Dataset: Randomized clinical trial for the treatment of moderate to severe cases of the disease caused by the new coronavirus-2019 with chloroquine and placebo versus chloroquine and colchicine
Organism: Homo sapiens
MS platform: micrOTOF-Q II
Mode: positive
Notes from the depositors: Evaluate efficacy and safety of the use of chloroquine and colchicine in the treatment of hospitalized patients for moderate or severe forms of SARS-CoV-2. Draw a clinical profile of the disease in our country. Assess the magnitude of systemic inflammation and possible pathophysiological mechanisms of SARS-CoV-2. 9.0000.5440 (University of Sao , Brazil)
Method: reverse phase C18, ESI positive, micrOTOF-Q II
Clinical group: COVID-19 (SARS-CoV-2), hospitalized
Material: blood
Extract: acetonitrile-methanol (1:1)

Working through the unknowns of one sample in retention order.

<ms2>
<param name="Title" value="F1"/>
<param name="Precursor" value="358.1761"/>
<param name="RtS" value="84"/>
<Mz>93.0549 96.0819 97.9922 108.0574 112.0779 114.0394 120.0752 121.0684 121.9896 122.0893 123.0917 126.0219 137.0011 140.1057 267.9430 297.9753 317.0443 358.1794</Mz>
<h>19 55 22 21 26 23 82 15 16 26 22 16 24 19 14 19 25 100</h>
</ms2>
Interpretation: By mass alone: 123.0917 C7H11N2+, 96.0819 C6H10N+.

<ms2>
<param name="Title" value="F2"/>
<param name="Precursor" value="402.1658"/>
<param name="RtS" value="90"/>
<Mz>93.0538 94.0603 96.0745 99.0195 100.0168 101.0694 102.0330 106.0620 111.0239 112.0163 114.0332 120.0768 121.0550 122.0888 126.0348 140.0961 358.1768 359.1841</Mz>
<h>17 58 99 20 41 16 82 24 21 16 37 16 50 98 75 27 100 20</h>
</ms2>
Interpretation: Mass differences fit CO2 to 358.1768. By mass alone: 101.0694 C4H9N2O+, 93.0538 C3H9O3+.

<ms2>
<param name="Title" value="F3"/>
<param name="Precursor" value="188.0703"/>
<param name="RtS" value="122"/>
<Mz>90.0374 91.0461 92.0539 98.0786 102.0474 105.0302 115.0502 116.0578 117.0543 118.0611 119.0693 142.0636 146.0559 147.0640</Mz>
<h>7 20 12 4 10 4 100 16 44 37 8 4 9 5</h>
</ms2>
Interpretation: Composition C11H10NO2+; not identified further. Some main peaks are unassigned, so the spectrum may be mixed.

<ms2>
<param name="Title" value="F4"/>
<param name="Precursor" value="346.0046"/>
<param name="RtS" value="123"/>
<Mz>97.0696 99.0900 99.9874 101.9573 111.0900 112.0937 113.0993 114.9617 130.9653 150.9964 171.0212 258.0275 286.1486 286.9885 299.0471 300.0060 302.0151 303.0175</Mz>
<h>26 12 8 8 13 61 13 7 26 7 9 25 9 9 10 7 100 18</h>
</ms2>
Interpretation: Mass differences fit CO2 to 302.0151. By mass alone: 99.0900 C5H11N2+.

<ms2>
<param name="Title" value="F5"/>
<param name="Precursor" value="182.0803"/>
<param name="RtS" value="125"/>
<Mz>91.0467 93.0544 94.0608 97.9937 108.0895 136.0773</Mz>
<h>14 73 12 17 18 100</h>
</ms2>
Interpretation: Best ion formula, uncertain: C9H12NO3+.

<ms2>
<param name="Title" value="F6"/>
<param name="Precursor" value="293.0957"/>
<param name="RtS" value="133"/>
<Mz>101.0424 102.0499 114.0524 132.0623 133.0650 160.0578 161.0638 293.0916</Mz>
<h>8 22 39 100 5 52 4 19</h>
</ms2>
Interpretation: Best ion formula, uncertain: C10H17N2O8+. This scan alone may not settle the call.

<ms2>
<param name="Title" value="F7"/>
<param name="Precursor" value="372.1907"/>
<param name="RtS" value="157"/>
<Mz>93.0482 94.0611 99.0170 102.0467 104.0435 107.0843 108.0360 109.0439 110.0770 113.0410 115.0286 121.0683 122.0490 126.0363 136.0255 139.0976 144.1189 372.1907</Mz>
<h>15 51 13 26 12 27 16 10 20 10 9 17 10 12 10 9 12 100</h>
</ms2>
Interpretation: By mass alone: 99.0170 C3H3N2O2+.

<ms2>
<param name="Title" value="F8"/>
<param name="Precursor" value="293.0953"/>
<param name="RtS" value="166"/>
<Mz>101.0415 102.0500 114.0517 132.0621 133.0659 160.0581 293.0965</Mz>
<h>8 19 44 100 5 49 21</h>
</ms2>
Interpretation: Best ion formula, uncertain: C10H17N2O8+. This scan alone may not settle the call.

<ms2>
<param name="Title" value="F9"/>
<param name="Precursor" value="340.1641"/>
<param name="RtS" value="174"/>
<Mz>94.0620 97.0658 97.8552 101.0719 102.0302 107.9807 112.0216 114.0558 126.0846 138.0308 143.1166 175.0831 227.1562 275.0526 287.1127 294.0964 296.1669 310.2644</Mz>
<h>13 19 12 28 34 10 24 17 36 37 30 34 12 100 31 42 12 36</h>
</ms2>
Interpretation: By mass alone: 114.0558 C5H8NO2+, 101.0719 C4H9N2O+, 97.0658 C6H9O+.

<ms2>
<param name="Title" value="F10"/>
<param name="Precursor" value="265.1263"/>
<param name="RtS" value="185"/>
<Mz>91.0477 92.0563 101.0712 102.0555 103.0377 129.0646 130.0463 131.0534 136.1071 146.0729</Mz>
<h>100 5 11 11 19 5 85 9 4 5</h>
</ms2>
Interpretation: By mass alone: 103.0377 C4H7O3+, 102.0555 C4H8NO2+, 101.0712 C4H9N2O+.

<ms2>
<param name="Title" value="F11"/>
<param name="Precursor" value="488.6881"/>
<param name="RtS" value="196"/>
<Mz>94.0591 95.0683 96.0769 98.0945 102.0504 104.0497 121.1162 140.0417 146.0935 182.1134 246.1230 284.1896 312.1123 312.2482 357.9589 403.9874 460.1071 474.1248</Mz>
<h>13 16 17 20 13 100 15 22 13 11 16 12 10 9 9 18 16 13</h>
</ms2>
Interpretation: By mass alone: 104.0497 C7H6N+, 98.0945 C6H12N+.

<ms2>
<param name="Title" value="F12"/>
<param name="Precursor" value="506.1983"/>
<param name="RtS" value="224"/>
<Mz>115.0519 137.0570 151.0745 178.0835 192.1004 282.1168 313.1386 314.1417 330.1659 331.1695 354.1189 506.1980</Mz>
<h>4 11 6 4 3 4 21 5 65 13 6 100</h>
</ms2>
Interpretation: Likely formula C25H31NO10 ([M+H]+, ion C25H32NO10+). Class: Isoquinolines and derivatives.
Assigned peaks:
- m/z 151.0745 C9H11O2+
- m/z 192.1004 C11H14NO2+
- m/z 282.1168 C10H20NO8+
- m/z 354.1189 C16H20NO8+ (C9H12O2 lost)
- m/z 506.1980 precursor

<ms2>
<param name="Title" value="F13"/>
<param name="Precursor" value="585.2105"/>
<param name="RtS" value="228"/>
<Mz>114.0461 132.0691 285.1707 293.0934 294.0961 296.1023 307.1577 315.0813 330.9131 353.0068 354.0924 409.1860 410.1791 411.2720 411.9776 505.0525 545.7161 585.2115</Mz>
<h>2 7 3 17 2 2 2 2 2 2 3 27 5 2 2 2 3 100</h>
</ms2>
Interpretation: Formula candidates: C22H37N2O16+ (73% of fragment height).

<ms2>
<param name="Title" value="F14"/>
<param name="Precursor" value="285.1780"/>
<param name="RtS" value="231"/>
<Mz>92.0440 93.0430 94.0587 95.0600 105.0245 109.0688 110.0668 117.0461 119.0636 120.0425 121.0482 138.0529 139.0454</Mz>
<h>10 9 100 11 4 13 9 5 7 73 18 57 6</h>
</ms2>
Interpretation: Composition C14H25N2O4+; not identified further. This scan alone may not settle the call.

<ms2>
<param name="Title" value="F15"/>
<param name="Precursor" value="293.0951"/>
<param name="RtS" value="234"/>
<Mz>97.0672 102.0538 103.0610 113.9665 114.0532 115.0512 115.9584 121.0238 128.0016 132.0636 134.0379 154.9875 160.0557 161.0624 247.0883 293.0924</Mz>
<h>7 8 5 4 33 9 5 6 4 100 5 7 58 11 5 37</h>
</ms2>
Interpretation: [M+H]+ of C10H16N2O8; best candidate, uncertain: EDTA, O=C(O)CN(CCN(CC(=O)O)CC(=O)O)CC(=O)O.
Ranked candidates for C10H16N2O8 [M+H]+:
- EDTA, O=C(O)CN(CCN(CC(=O)O)CC(=O)O)CC(=O)O: 57%
- something else: 43%
Assigned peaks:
- m/z 102.0538 C4H8NO2+ (C6H9NO6 lost)
- m/z 114.0532 C5H8NO2+ (C5H9NO6 lost)
- m/z 115.0512 C4H7N2O2+ (C6H10O6 lost)
- m/z 121.0238 C2H5N2O4+ (C8H12O4 lost)
- m/z 132.0636 C5H10NO3+ (C5H7NO5 lost)

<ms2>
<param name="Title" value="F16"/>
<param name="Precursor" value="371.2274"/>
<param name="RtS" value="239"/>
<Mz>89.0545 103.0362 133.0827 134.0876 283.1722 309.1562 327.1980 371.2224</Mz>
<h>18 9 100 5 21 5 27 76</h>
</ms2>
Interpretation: Best ion formula, uncertain: C16H35O9+. Another ion of the same compound would help confirm this.

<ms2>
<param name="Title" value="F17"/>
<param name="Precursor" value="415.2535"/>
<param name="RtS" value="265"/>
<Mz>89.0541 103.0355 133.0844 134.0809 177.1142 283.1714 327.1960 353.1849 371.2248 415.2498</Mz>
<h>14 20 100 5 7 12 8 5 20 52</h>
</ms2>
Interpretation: [M+H]+ of C18H38O10; best candidate, uncertain: Nonaethylene glycol, OCCOCCOCCOCCOCCOCCOCCOCCOCCO.
Ranked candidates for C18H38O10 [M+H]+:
- Nonaethylene glycol, OCCOCCOCCOCCOCCOCCOCCOCCOCCO: 59%
- CCOCCOCCOCCOCCOCC(O)OCCOCCOCCO: 3%
- something else: 38%
Assigned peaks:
- m/z 133.0844 C6H13O3+
- m/z 283.1714 C12H27O7+ (C6H12O3 lost)
- m/z 371.2248 C16H35O9+ (C2H4O lost)
- m/z 415.2498 precursor

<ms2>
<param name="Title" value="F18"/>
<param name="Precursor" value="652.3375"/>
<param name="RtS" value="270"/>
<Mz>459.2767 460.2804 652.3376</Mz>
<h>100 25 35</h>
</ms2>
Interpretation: Likely formula C26H50O17 ([M+NH4]+, ion C26H54NO17+).
Ranked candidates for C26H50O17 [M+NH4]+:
- O=C(O)C1OC(OCCOCCOCCOCCOCCOCCOCCOCCOCCOCCO)C(O)C(O)C1O (in silico): 20%
- something else: 80%
Assigned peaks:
- m/z 459.2767 C20H43O11+ (C6H11NO6 lost)
- m/z 652.3376 precursor

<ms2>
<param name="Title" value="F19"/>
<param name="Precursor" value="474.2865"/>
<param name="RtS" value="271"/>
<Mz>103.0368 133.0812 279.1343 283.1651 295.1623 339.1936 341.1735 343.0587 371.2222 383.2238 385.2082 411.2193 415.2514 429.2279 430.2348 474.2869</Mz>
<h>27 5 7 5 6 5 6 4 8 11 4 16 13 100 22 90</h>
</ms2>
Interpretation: Mass differences fit C2H7N to 429.2279, C3H9NO2 to 383.2238.

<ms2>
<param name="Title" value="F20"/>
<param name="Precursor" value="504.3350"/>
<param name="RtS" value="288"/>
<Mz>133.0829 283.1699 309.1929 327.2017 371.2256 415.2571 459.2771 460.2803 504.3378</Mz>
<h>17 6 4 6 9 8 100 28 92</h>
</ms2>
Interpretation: Best ion formula, uncertain: C22H50NO11+. This spectrum alone may not be enough to confirm it.
Ranked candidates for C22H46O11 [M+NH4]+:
- CCOCCOCCOCCOCCOCCOCCOCCOCCOCCOCCO: 6%
- OCCOCCOCCOCCOCCCCOCCOCCOCCOCCOCCO: 4%
- something else: 90%
Assigned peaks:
- m/z 327.2017 C14H31O8+ (C8H19NO3 lost)
- m/z 371.2256 C16H35O9+ (C6H15NO2 lost)
- m/z 459.2771 C20H43O11+ (C2H7N lost)
- m/z 504.3378 precursor

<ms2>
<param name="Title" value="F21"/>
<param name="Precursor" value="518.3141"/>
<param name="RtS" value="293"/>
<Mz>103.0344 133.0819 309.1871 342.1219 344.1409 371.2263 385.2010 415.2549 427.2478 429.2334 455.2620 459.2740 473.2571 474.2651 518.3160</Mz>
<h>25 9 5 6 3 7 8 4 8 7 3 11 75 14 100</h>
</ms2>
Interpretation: Mass differences fit C2H7N to 473.2571, C3H9NO2 to 427.2478.

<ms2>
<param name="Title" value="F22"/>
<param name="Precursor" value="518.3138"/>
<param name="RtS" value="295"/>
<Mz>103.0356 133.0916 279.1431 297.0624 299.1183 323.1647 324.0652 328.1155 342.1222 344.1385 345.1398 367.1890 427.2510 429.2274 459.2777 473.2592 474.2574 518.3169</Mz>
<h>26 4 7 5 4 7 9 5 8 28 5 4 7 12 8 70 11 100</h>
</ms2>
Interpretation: Mass differences fit C2H7N to 473.2592, C3H9NO2 to 427.2510.

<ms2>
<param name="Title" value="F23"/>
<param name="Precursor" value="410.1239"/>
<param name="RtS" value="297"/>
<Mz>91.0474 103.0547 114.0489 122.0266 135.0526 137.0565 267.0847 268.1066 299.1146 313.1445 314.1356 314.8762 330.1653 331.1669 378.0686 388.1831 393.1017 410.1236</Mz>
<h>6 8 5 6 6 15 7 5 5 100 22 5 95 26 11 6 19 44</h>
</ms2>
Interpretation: Mass differences fit SO3 to 330.1653. By mass alone: 103.0547 C8H7+.

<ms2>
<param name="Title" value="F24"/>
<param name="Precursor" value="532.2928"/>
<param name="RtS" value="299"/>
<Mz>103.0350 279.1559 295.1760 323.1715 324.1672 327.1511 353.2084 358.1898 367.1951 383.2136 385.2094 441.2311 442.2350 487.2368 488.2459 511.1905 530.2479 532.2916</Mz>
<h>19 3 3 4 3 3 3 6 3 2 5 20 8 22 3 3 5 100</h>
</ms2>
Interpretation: Mass differences fit C2H7N to 487.2368, C3H9NO2 to 441.2311.

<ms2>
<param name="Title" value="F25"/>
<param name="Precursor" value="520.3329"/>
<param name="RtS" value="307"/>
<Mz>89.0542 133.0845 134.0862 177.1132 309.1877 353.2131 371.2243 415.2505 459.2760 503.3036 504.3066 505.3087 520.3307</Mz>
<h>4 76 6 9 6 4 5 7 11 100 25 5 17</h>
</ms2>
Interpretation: Likely undecaethylene glycol, OCCOCCOCCOCCOCCOCCOCCOCCOCCOCCOCCO (C22H46O12, [M+NH4]+).
Ranked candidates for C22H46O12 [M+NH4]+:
- undecaethylene glycol, OCCOCCOCCOCCOCCOCCOCCOCCOCCOCCOCCO: 84%
- something else: 16%
Assigned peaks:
- m/z 133.0845 C6H13O3+ (piece *CCOCCOCCO)
- m/z 177.1132 C8H17O4+ (piece *CCOCCOCCOCCO)
- m/z 371.2243 C16H35O9+ (piece *OCCOCCOCCOCCOCCOCCOCCOCCO)
- m/z 415.2505 C18H39O10+ (piece *OCCOCCOCCOCCOCCOCCOCCOCCOCCO)
- m/z 459.2760 C20H43O11+ (piece *OCCOCCOCCOCCOCCOCCOCCOCCOCCOCCO)
- m/z 503.3036 C22H47O12+ (NH3 lost)
- m/z 520.3307 precursor
